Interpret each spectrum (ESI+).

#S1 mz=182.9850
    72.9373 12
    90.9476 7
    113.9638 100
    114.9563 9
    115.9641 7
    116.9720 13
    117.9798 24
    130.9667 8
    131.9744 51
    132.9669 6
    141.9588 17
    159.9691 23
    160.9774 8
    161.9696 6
Reads as inorganic or metal-containing ion. Elutes at 353 s.

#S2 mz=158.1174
    56.0499 20 = C3H6N+
    66.0341 12 = C4H4N+ loss of C4H12O2
    69.0702 11 = C5H9+ loss of C3H7NO2
    86.0965 48 = C5H12N+ loss of C3H4O2
    87.0553 14
    102.0549 19 = C4H8NO2+ loss of C4H8
    112.1121 100 = C7H14N+ loss of CH2O2
    113.1154 10
    118.0400 12
    120.0557 12
    133.0636 16
    136.0508 8
    138.0664 11
    158.1175 18 = C8H16NO2+ (precursor)
Ion C8H16NO2+, likely [M+H]+ of C8H15NO2; structure open. Elutes at 354 s.
Chance of each structure for C8H15NO2 [M+H]+: 2-methyl-4-(2-methylpropyl)-1,3-oxazolidin-5-one, CC(C)CC1NC(C)OC1=O 0.19 | not listed 0.81

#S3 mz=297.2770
    57.0703 74 = C4H9+
    69.0702 100 = C5H9+
    71.0858 58 = C5H11+
    81.0700 73 = C6H9+
    83.0856 91 = C6H11+
    95.0855 79 = C7H11+
    97.1012 85 = C7H13+
    107.0855 49 = C8H11+
    109.1012 52 = C8H13+
    121.1012 72
    135.1169 74 = C10H15+
    149.1326 56 = C11H17+
    247.2417 75 = C18H31+ loss of CH6O2
    265.2522 45 = C18H33O+ loss of CH4O
A weak lead: FA 18:1 methyl ester, C19H36O2, [M+H]+. Elutes at 354 s.

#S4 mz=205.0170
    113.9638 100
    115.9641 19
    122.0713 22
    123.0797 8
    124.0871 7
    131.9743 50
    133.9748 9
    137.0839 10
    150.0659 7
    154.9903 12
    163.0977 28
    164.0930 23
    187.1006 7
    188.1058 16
Likely iron adduct ion: FeC7H9N4+. This scan alone may not settle the call. Elutes at 354 s.

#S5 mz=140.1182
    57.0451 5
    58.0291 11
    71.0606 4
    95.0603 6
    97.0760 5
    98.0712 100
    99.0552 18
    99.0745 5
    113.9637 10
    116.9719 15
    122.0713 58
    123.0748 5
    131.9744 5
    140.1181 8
Ion C7H14N3+, likely [M+H]+ of C7H13N3; structure open. Elutes at 356 s.

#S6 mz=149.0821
    67.0294 100 = C3H3N2+ loss of C4H6N2
    68.0327 4
    68.0497 4 = C4H6N+ loss of C3H3N3
    107.0604 6 = C6H7N2+ loss of CH2N2
    108.0683 13 = C6H8N2+•
    109.0764 7 = C6H9N2+ loss of CN2
    110.0715 4 = C5H8N3+ loss of C2HN
    111.0791 6
    122.0714 5 = C6H8N3+ loss of HCN
    149.0822 10 = C7H9N4+ (precursor)
Ion C7H9N4+, likely [M+H]+ of C7H8N4; structure open. Elutes at 356 s.
Chance of each structure for C7H8N4 [M+H]+: (2,6-dimethylpyrimidin-4-yl)cyanamide, Cc1cc(NC#N)nc(C)n1 0.22 | (4,6-Dimethylpyrimidin-2-yl)cyanamide, Cc1cc(C)nc(NC#N)n1 0.14 | 5,7-dimethyl-[1,2,4]triazolo[1,5-a]pyrimidine, Cc1cc(C)n2ncnc2n1 0.10 | not listed 0.54

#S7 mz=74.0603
    56.0499 42 = C3H6N+ loss of H2O
    57.0339 2 = C3H5O+ loss of NH3
    57.0532 2
    58.0290 2 = C2H4NO+ loss of CH4
    59.0370 2
    74.0602 100 = C3H8NO+ (precursor)
Ion C3H8NO+, likely [M+H]+ of C3H7NO; structure open. Elutes at 357 s.
Chance of each structure for C3H7NO [M+H]+: Aminoacetone, CC(=O)CN 0.42 | Acetone oxime, CC(C)=NO 0.06 | N-Methylacetamide, CNC(C)=O 0.03 | 3-Aminopropanal, NCCC=O 0.03 | not listed 0.46

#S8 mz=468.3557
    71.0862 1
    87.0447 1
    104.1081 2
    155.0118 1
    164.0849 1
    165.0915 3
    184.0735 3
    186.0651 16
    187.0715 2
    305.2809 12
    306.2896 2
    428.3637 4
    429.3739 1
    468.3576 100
By mass alone: 104.1081 C5H14NO+, 71.0862 C5H11+. Often a marker: 104.1081 (choline); isomers are possible. Formula: undetermined. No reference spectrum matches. Elutes at 359 s.

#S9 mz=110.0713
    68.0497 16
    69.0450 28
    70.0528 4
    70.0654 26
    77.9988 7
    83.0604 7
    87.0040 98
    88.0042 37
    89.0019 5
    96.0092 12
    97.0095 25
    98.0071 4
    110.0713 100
Ion formula C5H8N3+; adduct and structure open. This scan alone may not settle the call. Elutes at 359 s.

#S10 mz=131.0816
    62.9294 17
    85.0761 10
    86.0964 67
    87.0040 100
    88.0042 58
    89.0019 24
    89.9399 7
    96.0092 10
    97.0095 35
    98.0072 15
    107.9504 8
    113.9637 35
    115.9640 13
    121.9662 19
Ion formula C5H11N2O2+; adduct and structure open. This scan alone may not settle the call. Much of the strong signal is not assigned to this ion. Elutes at 360 s.

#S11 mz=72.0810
    54.0343 4
    55.0183 4
    55.0547 21 = C4H7+ loss of NH3
    56.0499 12 = C3H6N+ loss of CH4
    57.0578 7
    70.0659 1
    72.0810 100 = C4H10N+ (precursor)
Ion C4H10N+, likely [M+H]+ of C4H9N; structure open. Elutes at 360 s.
Chance of each structure for C4H9N [M+H]+: Pyrrolidine, C1CCNC1 0.26 | 3-Buten-1-amine, C=CCCN 0.08 | cyclopropyl(methanidyl)azanium, [CH2-][NH2+]C1CC1 0.03 | not listed 0.63

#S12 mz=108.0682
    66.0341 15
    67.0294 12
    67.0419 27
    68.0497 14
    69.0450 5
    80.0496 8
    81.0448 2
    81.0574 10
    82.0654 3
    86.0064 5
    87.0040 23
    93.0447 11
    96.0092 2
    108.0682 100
Losses from the precursor: HCN to 81.0574. By mass alone: 93.0447 C5H5N2+, 81.0448 C4H5N2+, 80.0496 C5H6N+, 69.0450 C3H5N2+, 68.0497 C4H6N+, 67.0294 C3H3N2+, 66.0341 C4H4N+. Formula: undetermined. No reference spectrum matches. Elutes at 361 s.

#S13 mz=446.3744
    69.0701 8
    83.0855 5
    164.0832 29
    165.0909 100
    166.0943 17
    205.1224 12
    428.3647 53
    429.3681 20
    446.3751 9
Losses from the precursor: H2O to 428.3647. Tentative formulas, best first: C27H48N3O2+, score 0.89. If right, neutral C27H47N3O2, [M+H]+. If C27H48N3O2+: assigned ions: 428.3647 C27H46N3O+, 205.1224 C13H17O2+, 165.0909 C10H13O2+, 83.0855 C6H11+, 69.0701 C5H9+. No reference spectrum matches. Elutes at 361 s.

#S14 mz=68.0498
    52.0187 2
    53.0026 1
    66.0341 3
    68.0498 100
Ion C4H6N+, likely [M+H]+ of C4H5N; structure open. Elutes at 363 s.

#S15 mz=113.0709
    54.0343 14 = C3H4N+ loss of C2H5NO
    58.0656 6 = C3H8N+ loss of C2HNO
    60.0448 6 = C2H6NO+ loss of C3H3N
    70.0528 9
    70.0654 30 = C4H8N+ loss of HNCO
    71.0606 18 = C3H7N2+ loss of C2H2O
    72.0810 7
    83.0604 100 = C4H7N2+ loss of CH2O
    84.0638 6
    85.0760 5 = C4H9N2+ loss of CO
    95.0603 7 = C5H7N2+ loss of H2O
    96.0807 17
    97.0760 9
    113.0710 9 = C5H9N2O+ (precursor)
Ion C5H9N2O+, likely [M+H]+ of C5H8N2O; structure open. Elutes at 364 s.

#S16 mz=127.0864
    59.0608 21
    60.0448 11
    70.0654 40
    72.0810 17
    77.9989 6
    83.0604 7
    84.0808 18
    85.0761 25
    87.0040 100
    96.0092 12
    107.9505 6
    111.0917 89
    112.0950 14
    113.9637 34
Ion formula C6H11N2O+; adduct and structure open. Elutes at 365 s.

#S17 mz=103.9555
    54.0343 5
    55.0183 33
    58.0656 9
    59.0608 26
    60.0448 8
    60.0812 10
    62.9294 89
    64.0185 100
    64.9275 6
Formula: undetermined. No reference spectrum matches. Elutes at 366 s.

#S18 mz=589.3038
    288.1460 12 = C13H22NO6+
    289.1493 5
    301.1537 100 = C17H21N2O3+
    302.1570 24
[M+H]+ of C33H40N4O6; a weak lead is CCC1=C(C)C(=O)NC1=Cc1[nH]c(Cc2[nH]c(CC3=NC(=O)C(C)=C3CC)c(CCC(=O)O)c2C)c(C)c1CCC(=O)O or something close to it. Elutes at 367 s.
Chance of each structure for C33H40N4O6 [M+H]+: CCC1=C(C)C(=Cc2[nH]c(Cc3[nH]c(C=C4NC(=O)C(CC)=C4C)c(C)c3CCC(=O)O)c(CCC(=O)O)c2C)NC1=O 0.25 | CCC1=C(C)C(=Cc2[nH]c(Cc3[nH]c(C=C4NC(=O)C(C)=C4CC)c(C)c3CCC(=O)O)c(CCC(=O)O)c2C)NC1=O 0.20 | CCC1=C(C)C(=O)N=C1Cc1[nH]c(Cc2[nH]c(CC3=NC(=O)C(C)=C3CC)c(C)c2CCC(=O)O)c(CCC(=O)O)c1C 0.06 | CCC1=C(C)C(=O)NC1=Cc1[nH]c(Cc2[nH]c(CC3=NC(=O)C(C)=C3CC)c(CCC(=O)O)c2C)c(C)c1CCC(=O)O 0.04 | not listed 0.45

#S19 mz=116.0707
    55.0548 5 = C4H7+ loss of CH3NO2
    56.0500 5 = C3H6N+ loss of C2H4O2
    59.0370 10
    60.0448 5 = C2H6NO+ loss of C3H4O
    70.0654 100 = C4H8N+ pyrrolinium (proline/pyrrolidine immonium)
    71.0687 6
    72.0810 39 = C4H10N+ loss of CO2
    73.0762 9
    74.0966 6
    75.0555 12
    77.0136 5
    98.0964 9
    100.1120 8
    116.0707 14 = C5H10NO2+ (precursor)
[M+H]+ of C5H9NO2, probably Proline, O=C(O)C1CCCN1. Class: Carboxylic acids and derivatives. Elutes at 368 s.
Chance of each structure for C5H9NO2 [M+H]+: Proline, O=C(O)C1CCCN1 0.71 | 2-(prop-1-enylamino)acetic acid, CC=CNCC(=O)O 0.05 | not listed 0.24

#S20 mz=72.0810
    54.0343 3
    55.0183 3
    55.0547 16 = C4H7+ loss of NH3
    56.0499 10 = C3H6N+ loss of CH4
    57.0577 6
    72.0810 100 = C4H10N+ (precursor)
Ion C4H10N+, likely [M+H]+ of C4H9N; structure open. Elutes at 371 s.
Chance of each structure for C4H9N [M+H]+: Pyrrolidine, C1CCNC1 0.26 | 3-Buten-1-amine, C=CCCN 0.08 | cyclopropyl(methanidyl)azanium, [CH2-][NH2+]C1CC1 0.03 | not listed 0.63

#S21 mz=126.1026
    58.0656 19 = C3H8N+ loss of C3H4N2
    59.0608 38 = C2H7N2+ loss of C4H5N
    68.0498 37 = C4H6N+ loss of C2H6N2
    70.0654 47 = C4H8N+ loss of C2H4N2
    81.0448 14 = C4H5N2+ loss of C2H7N
    82.0652 21 = C5H8N+ loss of CH4N2
    83.0604 38 = C4H7N2+ loss of C2H5N
    84.0557 16 = C3H6N3+ loss of C3H6
    84.0809 16 = C5H10N+ loss of CH2N2
    85.0761 66 = C4H9N2+ loss of C2H3N
    86.0839 15
    109.0761 46 = C6H9N2+ loss of NH3
    111.0917 100
    126.1027 93 = C6H12N3+ (precursor)
Ion formula C6H12N3+; adduct and structure open. Elutes at 372 s.

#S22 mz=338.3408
    57.0703 45 = C4H9+
    69.0702 60 = C5H9+
    71.0858 32 = C5H11+
    81.0700 37 = C6H9+
    83.0856 70 = C6H11+
    95.0855 48 = C7H11+
    97.1012 70 = C7H13+
    109.1012 31 = C8H13+
    111.1168 33 = C8H15+
    121.1012 28
    135.1169 32 = C10H15+
    303.3033 30 = C22H39+ loss of H2O + NH3
    321.3143 40 = C22H41O+ loss of NH3
    338.3409 100 = C22H44NO+ (precursor)
Ion C22H44NO+, likely [M+H]+ of C22H43NO; structure open. Class: Fatty Acyls. Elutes at 372 s.

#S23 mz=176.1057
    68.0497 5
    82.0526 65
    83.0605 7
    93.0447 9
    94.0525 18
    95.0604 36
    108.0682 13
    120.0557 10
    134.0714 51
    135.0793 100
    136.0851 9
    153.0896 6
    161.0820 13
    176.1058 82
Ion formula probably C11H14NO+. The call may need more than this one scan. Elutes at 373 s.

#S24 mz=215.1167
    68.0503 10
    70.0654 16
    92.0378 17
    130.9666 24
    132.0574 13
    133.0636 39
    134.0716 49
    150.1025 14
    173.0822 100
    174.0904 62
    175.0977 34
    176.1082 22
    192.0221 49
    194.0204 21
By mass alone: 70.0654 C4H8N+, 68.0503 C4H6N+. Often a marker: 70.0654 (proline immonium); isomers are possible. Formula: undetermined. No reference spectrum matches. Elutes at 374 s.

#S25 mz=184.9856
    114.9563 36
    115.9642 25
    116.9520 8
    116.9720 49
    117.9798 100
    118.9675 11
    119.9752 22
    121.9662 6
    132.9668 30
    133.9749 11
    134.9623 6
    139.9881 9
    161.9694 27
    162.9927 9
Reads as inorganic or metal-containing ion. Elutes at 374 s.

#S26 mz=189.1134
    67.0294 42 = C3H3N2+
    80.0496 36 = C5H6N+
    107.0604 40 = C6H7N2+ loss of C4H6N2
    108.0558 19 = C5H6N3+ loss of C5H7N
    120.9651 11
    121.9734 19
    124.0871 26 = C6H10N3+ loss of C4H3N
    147.0683 13
    148.0868 49 = C8H10N3+ loss of C2H3N
    148.9960 13
    149.0822 100 = C7H9N4+ loss of C3H4
    165.0083 12
    167.0066 31
    189.1136 33 = C10H13N4+ (precursor)
Ion formula probably C10H13N4+. Elutes at 374 s.

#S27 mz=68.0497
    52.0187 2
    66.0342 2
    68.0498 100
Ion C4H6N+, likely [M+H]+ of C4H5N; structure open. Elutes at 375 s.

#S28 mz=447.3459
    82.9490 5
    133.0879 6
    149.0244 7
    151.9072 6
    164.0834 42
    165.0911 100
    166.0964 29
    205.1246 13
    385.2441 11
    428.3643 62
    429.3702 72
Ion C28H47O4+, likely [M+H]+ of C28H46O4; structure open. Much of the strong signal is not assigned to this ion. Elutes at 377 s.

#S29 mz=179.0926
    68.0497 4 = C4H6N+
    95.0603 24 = C5H7N2+ loss of C3H4N2O
    96.0555 5 = C4H6N3+ loss of C4H5NO
    110.0713 7 = C5H8N3+ loss of C3H3NO
    111.9684 5
    116.9719 10
    120.0558 6 = C6H6N3+ loss of C2H5NO
    136.0871 5 = C7H10N3+ loss of HNCO
    137.0824 100 = C6H9N4+ loss of C2H2O
    138.0864 7
    138.1023 6
    139.9880 4
    179.0928 17 = C8H11N4O+ (precursor)
Ion C8H11N4O+, likely [M+H]+ of C8H10N4O; structure open. Elutes at 379 s.

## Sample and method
Species: Mus musculus
MS platform: Q-Exactive
Preparation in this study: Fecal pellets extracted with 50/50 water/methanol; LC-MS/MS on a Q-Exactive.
Medium: high-fat diet
Dose: 4 weeks
Treatment: intermittent hypoxia (IHH)
Genotype: LDLR knockout
Material: feces
Extract: 50/50 water/methanol
Latitude and longitude as deposited: 32.84 N, 117.26 W
Cage: 9
Setting: In chamber
Time: collection 5
Study: Mouse Fecal Metabolites
